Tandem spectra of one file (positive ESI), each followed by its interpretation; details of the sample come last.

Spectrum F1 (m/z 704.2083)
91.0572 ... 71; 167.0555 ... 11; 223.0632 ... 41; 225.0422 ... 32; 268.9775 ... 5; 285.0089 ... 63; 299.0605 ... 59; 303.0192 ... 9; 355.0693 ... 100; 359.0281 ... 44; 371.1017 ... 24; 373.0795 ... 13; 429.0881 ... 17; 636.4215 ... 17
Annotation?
Likely siloxane background ion. Observed at 769 s.

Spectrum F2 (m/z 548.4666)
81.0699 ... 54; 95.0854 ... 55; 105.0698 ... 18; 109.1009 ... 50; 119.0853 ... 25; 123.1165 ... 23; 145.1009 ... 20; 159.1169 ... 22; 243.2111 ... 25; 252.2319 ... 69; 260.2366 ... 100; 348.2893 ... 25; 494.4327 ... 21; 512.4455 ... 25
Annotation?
Losses from the precursor: 2 H2O to 512.4455. A weak lead: Cer 34:4;O3, C34H61NO4, [M+H]+. Observed at 762 s.

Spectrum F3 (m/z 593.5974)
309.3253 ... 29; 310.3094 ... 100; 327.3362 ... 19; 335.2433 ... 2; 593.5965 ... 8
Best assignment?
[M+H]+ of C38H76N2O2; probably CCCCCCCCCCCCCCCCCC(=O)NCCNC(=O)CCCCCCCCCCCCCCCCC or a near isomer. Observed at 774 s.
Possible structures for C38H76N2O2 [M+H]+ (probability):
CCCCCCCCCCCCCCCCCC(=O)NCCNC(=O)CCCCCCCCCCCCCCCCC: 0.74
none of these: 0.26

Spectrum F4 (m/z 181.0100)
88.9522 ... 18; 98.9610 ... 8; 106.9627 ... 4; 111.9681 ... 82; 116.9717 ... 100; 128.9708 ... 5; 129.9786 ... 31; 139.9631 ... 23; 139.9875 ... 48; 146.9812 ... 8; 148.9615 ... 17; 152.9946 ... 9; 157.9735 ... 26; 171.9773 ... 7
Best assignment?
Likely inorganic or metal-containing ion. Observed at 786 s.

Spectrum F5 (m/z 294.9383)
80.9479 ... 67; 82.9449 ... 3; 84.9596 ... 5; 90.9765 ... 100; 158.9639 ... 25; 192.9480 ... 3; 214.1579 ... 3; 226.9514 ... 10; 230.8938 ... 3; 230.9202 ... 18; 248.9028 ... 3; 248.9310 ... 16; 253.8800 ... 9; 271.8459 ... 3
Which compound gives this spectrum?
Likely inorganic or metal-containing ion. Observed at 786 s.

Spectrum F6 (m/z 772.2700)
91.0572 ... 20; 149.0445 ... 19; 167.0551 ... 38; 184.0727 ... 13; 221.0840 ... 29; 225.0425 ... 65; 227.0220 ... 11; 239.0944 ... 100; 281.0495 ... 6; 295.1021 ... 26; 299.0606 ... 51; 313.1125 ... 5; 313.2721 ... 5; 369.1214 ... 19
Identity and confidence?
Likely siloxane background ion. Observed at 771 s.

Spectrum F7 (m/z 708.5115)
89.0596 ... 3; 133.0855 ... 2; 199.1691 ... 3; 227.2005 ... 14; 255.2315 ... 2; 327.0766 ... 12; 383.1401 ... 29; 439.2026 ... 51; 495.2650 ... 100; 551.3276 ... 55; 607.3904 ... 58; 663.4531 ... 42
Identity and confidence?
Losses from the precursor: C2H7N to 663.4531. Formula candidates: C44H71NO4P+ (score 0.11, explains 98%). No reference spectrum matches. Observed at 780 s.

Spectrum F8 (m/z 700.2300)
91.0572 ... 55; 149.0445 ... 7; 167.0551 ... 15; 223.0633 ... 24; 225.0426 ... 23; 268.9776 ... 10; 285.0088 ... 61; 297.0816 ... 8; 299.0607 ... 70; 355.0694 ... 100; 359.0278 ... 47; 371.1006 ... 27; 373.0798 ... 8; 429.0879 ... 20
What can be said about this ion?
Likely siloxane background ion. Observed at 759 s.

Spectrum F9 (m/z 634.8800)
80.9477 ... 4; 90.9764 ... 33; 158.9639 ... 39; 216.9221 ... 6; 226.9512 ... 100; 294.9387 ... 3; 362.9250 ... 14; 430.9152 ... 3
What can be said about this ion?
Likely inorganic or metal-containing ion. Observed at 785 s.

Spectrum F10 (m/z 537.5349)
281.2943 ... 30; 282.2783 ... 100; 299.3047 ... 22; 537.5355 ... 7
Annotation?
[M+H]+ of C34H68N2O2; probably N-[2-(hexadecanoylamino)ethyl]hexadecanamide, CCCCCCCCCCCCCCCC(=O)NCCNC(=O)CCCCCCCCCCCCCCC or a near isomer. Likely class: Fatty Acyls. Observed at 778 s.
Possible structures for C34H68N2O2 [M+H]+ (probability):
N-[2-(hexadecanoylamino)ethyl]hexadecanamide, CCCCCCCCCCCCCCCC(=O)NCCNC(=O)CCCCCCCCCCCCCCC: 0.73
2-hexyl-N-[2-(2-hexyldecanoylamino)ethyl]decanamide, CCCCCCCCC(CCCCCC)C(=O)NCCNC(=O)C(CCCCCC)CCCCCCCC: 0.04
none of these: 0.23

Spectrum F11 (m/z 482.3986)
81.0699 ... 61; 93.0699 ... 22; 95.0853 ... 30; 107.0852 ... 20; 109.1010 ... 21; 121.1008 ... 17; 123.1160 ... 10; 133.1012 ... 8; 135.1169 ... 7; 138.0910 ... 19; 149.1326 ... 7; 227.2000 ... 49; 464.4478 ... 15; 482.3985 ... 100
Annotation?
Likely formula C32H51NO2 ([M+H]+, ion C32H52NO2+). Observed at 772 s.

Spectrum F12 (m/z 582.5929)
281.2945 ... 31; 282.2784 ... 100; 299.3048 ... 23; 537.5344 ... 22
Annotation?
Losses from the precursor: C2H7N to 537.5344. Tentatively N-[2-(hexadecanoylamino)ethyl]octadecanamide, CCCCCCCCCCCCCCCCCC(=O)NCCNC(=O)CCCCCCCCCCCCCCC or a related isomer (C36H72N2O2, [M+NH4]+). Observed at 779 s.
Possible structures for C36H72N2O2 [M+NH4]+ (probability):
N-[2-(hexadecanoylamino)ethyl]octadecanamide, CCCCCCCCCCCCCCCCCC(=O)NCCNC(=O)CCCCCCCCCCCCCCC: 0.65
none of these: 0.35

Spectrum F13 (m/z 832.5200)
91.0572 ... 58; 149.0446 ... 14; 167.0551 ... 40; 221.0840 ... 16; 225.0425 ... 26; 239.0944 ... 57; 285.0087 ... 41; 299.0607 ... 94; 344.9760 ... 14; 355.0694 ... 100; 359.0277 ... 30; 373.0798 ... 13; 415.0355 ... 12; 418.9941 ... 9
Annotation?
Likely siloxane background ion. Observed at 759 s.

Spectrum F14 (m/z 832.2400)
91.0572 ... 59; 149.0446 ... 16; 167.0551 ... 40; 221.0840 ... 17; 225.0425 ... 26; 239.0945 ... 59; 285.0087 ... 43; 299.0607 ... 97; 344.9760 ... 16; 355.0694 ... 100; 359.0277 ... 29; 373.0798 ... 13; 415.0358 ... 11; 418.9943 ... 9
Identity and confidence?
Likely siloxane background ion. Observed at 760 s.

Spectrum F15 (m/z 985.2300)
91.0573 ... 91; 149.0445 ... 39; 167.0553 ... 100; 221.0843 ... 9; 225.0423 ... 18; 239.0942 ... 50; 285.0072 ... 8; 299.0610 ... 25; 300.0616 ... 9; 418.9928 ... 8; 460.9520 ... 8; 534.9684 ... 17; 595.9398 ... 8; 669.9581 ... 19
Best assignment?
Likely siloxane background ion. Observed at 755 s.

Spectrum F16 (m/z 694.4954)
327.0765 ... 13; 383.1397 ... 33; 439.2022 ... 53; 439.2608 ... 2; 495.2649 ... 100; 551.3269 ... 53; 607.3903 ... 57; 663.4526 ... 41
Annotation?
Losses from the precursor: CH5N to 663.4526. Formula candidates: C43H69NO4P+ (score 0.19, explains 92%). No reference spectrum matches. Observed at 782 s.

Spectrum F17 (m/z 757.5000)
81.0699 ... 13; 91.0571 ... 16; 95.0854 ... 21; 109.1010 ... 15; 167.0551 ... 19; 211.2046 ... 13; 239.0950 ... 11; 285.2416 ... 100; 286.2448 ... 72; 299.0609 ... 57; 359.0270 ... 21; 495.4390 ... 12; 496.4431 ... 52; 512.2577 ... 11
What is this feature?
Likely siloxane background ion. This scan alone may not settle the call. Observed at 769 s.

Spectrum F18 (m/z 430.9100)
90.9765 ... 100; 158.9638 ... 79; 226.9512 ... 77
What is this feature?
Likely inorganic or metal-containing ion. Observed at 780 s.

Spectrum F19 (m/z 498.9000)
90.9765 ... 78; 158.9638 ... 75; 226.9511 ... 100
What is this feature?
Probably not a sample metabolite as such: salt cluster ion, C7H3O10F6Na6+. Observed at 785 s.

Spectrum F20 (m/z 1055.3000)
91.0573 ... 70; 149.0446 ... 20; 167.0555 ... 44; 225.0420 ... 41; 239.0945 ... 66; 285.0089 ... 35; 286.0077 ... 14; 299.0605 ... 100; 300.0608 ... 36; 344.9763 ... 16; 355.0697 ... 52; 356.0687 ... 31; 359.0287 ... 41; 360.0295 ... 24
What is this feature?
Likely siloxane background ion. Observed at 756 s.

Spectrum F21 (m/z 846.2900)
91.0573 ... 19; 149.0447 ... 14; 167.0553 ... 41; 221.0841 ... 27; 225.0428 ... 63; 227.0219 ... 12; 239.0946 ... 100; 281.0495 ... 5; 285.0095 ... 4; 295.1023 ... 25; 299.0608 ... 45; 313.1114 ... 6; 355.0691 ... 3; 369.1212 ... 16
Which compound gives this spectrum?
Likely siloxane background ion. Observed at 775 s.

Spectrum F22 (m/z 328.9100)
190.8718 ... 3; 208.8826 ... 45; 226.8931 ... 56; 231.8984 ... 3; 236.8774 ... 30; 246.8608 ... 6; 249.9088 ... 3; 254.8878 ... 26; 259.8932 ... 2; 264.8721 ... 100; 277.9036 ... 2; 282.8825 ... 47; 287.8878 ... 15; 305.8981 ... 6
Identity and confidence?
Likely inorganic or metal-containing ion. Observed at 786 s.

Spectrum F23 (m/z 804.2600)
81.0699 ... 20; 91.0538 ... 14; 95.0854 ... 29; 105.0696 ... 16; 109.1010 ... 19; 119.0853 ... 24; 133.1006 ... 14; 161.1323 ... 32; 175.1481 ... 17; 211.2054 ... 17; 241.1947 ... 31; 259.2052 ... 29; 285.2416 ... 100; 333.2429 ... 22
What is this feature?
Low-mass fragments fit 161.1323 C12H17+, 133.1006 C10H13+, 119.0853 C9H11+, 109.1010 C8H13+, 105.0696 C8H9+, 95.0854 C7H11+, 91.0538 C7H7+, 81.0699 C6H9+. Formula: undetermined. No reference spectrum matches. Observed at 757 s.

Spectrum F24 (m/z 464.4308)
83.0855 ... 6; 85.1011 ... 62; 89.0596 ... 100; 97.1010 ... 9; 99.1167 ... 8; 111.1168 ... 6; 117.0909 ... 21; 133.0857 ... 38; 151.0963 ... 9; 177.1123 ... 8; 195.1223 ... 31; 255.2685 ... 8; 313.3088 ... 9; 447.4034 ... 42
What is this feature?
Losses from the precursor: NH3 to 447.4034. Tentatively 2-[2-[2-(2-octadecoxyethoxy)ethoxy]ethoxy]ethanol, CCCCCCCCCCCCCCCCCCOCCOCCOCCOCCO or a related isomer (C26H54O5, [M+NH4]+). Observed at 754 s.
Possible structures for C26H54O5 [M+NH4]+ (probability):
2-[2-[2-(2-octadecoxyethoxy)ethoxy]ethoxy]ethanol, CCCCCCCCCCCCCCCCCCOCCOCCOCCOCCO: 0.68
none of these: 0.32

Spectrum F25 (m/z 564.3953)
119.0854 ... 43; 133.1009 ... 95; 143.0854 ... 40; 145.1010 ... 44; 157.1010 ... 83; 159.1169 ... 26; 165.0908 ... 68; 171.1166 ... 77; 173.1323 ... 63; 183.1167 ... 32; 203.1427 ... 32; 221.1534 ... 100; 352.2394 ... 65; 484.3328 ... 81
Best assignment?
Low-mass fragments fit 173.1323 C13H17+, 171.1166 C13H15+, 159.1169 C12H15+, 157.1010 C12H13+, 145.1010 C11H13+, 143.0854 C11H11+, 133.1009 C10H13+, 119.0854 C9H11+. Formula: undetermined. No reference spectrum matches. Observed at 758 s.

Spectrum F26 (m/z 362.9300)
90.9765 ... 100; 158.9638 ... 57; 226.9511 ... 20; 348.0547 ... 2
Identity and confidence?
Probably not a sample metabolite as such: salt cluster ion, C2H9O10SNa6+. Observed at 768 s.

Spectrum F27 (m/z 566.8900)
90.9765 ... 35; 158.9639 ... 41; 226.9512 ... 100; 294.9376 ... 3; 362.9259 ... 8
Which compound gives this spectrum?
Likely inorganic or metal-containing ion. Observed at 785 s.

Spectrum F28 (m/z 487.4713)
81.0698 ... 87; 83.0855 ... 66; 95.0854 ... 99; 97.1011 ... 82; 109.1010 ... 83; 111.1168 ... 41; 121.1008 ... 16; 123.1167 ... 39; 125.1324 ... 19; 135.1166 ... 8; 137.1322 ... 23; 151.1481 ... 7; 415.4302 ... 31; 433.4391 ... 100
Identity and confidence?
Losses from the precursor: 3 H2O to 433.4391. Tentatively triacontane-1,3,27,29-tetrol, CC(O)CC(O)CCCCCCCCCCCCCCCCCCCCCCCC(O)CCO or a related isomer (C30H62O4, [M+H]+). Likely class: Fatty Acyls. Observed at 760 s.
Possible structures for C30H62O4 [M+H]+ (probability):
triacontane-1,3,27,29-tetrol, CC(O)CC(O)CCCCCCCCCCCCCCCCCCCCCCCC(O)CCO: 0.14
none of these: 0.86

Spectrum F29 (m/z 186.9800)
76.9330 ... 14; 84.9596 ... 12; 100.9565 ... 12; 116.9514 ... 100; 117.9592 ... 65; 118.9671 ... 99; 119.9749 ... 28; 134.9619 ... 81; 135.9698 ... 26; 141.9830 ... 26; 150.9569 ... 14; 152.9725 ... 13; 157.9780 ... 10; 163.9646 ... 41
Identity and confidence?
Likely inorganic or metal-containing ion. Observed at 786 s.
